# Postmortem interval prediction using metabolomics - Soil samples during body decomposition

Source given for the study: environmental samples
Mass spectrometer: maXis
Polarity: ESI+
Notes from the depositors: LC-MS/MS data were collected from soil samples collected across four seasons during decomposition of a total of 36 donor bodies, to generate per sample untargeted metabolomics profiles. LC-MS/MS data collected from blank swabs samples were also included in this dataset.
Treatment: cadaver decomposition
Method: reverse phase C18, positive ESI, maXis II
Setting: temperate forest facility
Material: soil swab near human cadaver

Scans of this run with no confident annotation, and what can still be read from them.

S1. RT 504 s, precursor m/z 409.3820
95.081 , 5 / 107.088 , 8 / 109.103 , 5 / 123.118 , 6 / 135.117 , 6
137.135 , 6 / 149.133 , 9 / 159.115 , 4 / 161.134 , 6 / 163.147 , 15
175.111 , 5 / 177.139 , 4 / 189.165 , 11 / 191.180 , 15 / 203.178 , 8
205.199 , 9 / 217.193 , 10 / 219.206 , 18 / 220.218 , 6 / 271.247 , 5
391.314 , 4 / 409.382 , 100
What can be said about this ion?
Best ion formula, uncertain: C30H49+.

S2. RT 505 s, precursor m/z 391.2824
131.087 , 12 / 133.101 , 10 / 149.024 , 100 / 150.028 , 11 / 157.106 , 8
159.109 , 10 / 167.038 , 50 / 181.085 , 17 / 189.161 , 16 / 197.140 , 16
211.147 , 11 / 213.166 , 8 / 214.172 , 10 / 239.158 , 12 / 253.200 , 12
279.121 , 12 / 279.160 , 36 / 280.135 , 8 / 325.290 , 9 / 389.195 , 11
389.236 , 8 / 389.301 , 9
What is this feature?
C24H39O4+; most likely C24H38O4 as [M+H]+. No structure assigned. Class: Benzene and substituted derivatives.
Peak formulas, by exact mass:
  131.087 C10H11+
  133.101 C10H13+
  149.024 C8H5O3+
  181.085 C10H13O3+
  211.147 C16H19+
  213.166 C16H21+
  279.160 C16H23O4+

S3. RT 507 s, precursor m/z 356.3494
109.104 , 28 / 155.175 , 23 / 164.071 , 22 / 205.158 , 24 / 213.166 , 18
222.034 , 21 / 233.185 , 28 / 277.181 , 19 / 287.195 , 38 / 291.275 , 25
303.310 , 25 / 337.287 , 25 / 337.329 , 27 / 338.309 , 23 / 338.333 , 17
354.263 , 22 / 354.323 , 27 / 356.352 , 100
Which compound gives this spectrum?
Best ion formula, uncertain: C22H46NO2+. This scan alone may not settle the call.

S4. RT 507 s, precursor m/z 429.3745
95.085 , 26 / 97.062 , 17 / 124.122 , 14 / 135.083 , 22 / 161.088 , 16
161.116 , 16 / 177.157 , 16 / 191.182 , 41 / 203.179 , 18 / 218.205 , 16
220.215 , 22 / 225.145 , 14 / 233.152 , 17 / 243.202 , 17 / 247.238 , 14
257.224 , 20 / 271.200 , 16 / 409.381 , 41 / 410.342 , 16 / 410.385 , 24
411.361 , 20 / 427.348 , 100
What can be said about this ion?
Best ion formula, uncertain: C29H49O2+. This scan alone may not settle the call. Much of the strong signal is not assigned to this ion.

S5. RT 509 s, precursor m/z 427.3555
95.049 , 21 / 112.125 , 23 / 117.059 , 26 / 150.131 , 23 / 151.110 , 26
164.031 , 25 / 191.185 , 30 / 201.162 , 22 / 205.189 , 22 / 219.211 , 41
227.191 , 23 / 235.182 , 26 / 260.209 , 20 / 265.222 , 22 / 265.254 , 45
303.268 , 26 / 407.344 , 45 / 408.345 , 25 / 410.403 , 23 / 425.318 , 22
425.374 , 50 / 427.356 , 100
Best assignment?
Best ion formula, uncertain: C29H47O2+. This scan alone may not settle the call. Much of the strong signal is not assigned to this ion.

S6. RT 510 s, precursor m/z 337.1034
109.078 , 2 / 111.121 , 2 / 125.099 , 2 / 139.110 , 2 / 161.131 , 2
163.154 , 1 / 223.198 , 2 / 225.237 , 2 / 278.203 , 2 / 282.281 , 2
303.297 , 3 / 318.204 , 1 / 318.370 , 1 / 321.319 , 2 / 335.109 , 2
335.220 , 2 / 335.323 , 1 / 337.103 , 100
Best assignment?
Best ion formula, uncertain: C18H18NaO5+. Another ion of the same compound would help confirm this.

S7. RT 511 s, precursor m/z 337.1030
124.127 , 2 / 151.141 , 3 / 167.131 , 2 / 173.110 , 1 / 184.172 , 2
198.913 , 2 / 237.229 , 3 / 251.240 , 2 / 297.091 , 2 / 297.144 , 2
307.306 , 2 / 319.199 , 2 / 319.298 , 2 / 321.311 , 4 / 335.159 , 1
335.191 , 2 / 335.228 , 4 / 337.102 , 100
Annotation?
Best ion formula, uncertain: C18H18NaO5+. Another ion of the same compound would help confirm this.

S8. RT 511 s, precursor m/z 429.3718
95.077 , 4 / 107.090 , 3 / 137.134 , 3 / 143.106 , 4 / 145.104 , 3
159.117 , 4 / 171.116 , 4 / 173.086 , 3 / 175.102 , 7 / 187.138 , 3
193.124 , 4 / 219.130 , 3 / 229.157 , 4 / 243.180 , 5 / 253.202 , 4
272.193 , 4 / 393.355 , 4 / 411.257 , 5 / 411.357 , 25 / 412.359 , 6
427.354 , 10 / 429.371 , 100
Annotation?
Best ion formula, uncertain: C29H49O2+.

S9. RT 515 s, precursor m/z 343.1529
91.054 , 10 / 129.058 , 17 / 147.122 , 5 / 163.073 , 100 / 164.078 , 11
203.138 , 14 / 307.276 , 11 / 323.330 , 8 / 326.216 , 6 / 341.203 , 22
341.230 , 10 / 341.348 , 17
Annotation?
Best ion formula, uncertain: C20H23O5+. This scan alone may not settle the call. Much of the strong signal is not assigned to this ion.

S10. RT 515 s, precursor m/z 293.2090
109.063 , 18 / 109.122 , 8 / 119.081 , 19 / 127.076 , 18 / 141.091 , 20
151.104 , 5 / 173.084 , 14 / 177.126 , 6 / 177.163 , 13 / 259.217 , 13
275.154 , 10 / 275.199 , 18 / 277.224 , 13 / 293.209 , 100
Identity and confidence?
Best ion formula, uncertain: C18H29O3+. This scan alone may not settle the call.
Peak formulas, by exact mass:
  109.063 C7H9O+
  127.076 C7H11O2+
  141.091 C8H13O2+
  177.126 C12H17O+
  177.163 C13H21+
  275.199 C18H27O2+ (loss of H2O)
  293.209 C18H29O3+ precursor

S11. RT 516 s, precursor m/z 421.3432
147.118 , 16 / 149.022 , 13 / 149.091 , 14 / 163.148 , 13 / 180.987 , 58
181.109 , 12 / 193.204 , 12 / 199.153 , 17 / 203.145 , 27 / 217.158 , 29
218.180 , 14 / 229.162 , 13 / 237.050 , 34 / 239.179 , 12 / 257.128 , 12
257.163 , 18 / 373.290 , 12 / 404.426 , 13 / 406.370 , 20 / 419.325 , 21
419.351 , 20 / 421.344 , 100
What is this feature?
Best ion formula, uncertain: C30H45O+. This scan alone may not settle the call. Much of the strong signal is not assigned to this ion.

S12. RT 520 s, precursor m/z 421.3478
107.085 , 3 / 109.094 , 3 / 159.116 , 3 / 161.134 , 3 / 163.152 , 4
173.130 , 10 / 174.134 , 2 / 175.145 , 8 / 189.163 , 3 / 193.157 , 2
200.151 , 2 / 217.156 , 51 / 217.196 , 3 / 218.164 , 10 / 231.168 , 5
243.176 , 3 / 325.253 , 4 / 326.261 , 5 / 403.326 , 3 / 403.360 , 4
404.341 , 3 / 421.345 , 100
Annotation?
Best ion formula, uncertain: C30H45O+. This scan alone may not settle the call.

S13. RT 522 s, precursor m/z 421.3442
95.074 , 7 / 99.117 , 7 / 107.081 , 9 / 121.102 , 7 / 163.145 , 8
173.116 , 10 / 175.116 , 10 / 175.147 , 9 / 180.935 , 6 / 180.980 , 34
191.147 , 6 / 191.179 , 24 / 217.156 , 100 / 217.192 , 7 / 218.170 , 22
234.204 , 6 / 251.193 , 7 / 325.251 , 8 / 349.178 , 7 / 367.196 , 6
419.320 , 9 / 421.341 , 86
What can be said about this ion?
Fragments with one fitting formula: 121.102 C9H13+, 99.117 C7H15+.

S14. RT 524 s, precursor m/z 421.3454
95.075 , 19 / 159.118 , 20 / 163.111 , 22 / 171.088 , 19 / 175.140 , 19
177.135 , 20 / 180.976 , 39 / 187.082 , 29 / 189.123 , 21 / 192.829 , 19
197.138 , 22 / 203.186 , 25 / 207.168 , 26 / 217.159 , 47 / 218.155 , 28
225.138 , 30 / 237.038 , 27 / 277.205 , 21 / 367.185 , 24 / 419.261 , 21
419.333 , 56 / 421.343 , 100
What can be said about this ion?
Best ion formula, uncertain: C30H45O+. This scan alone may not settle the call. Much of the strong signal is not assigned to this ion.

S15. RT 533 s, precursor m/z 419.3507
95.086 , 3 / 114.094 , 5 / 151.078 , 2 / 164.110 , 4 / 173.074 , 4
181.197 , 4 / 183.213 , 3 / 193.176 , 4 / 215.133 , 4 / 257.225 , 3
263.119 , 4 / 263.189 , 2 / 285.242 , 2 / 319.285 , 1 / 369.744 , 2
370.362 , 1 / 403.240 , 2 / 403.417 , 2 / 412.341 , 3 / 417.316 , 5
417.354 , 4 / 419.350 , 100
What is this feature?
Best ion formula, uncertain: C27H47O3+. This scan alone may not settle the call.

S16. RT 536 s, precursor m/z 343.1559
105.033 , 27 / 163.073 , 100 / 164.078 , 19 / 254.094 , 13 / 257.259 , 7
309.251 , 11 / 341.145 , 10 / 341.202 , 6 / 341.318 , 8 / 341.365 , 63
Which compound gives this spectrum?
Likely Di(propylene glycol) dibenzoate, CC(COCC(C)OC(=O)c1ccccc1)OC(=O)c1ccccc1 (C20H22O5, [M+H]+). Much of the strong signal is not assigned to this ion.

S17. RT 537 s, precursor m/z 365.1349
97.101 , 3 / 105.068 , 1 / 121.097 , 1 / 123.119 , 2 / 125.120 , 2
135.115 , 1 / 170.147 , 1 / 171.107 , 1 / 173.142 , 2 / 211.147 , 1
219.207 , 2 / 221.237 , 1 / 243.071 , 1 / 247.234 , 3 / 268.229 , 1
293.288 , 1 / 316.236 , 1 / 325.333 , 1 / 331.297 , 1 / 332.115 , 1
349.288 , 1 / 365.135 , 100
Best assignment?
Best ion formula, uncertain: C20H22NaO5+.

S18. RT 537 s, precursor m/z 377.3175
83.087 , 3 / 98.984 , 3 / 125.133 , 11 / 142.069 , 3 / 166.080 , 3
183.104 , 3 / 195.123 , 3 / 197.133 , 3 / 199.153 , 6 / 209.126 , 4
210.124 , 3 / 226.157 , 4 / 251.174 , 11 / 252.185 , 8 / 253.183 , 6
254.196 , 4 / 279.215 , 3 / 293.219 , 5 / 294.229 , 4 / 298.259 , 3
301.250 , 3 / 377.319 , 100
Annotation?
Best ion formula, uncertain: C28H41+. This scan alone may not settle the call.

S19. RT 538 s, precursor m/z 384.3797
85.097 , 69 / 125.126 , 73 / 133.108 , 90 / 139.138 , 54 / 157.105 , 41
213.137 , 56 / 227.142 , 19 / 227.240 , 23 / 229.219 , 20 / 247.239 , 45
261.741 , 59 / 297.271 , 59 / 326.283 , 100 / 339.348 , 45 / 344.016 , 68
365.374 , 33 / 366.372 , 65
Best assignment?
Best ion formula, uncertain: C24H50NO2+. This scan alone may not settle the call.

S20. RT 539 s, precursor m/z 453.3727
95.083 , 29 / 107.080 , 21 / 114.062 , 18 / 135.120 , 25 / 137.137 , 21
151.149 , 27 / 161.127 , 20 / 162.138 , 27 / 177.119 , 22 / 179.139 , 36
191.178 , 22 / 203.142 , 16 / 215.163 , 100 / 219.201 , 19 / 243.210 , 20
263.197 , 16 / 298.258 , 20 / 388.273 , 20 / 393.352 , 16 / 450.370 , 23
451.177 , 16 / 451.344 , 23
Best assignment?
Best ion formula, uncertain: C31H49O2+. This scan alone may not settle the call. Much of the strong signal is not assigned to this ion.

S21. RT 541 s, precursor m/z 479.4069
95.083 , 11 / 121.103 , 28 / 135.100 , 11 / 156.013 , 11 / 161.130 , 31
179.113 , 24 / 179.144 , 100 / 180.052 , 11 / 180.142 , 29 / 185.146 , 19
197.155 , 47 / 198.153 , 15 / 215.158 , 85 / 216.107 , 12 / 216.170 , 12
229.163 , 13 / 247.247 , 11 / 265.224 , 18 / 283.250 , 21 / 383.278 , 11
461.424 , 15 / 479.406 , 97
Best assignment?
Best ion formula, uncertain: C30H55O4+. Much of the strong signal is not assigned to this ion.

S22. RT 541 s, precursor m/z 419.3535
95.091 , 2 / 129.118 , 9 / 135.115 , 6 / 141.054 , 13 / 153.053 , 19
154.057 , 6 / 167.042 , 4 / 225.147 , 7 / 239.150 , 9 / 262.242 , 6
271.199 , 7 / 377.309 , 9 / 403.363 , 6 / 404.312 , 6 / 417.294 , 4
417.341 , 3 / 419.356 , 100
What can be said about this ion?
Best ion formula, uncertain: C27H47O3+. This scan alone may not settle the call.
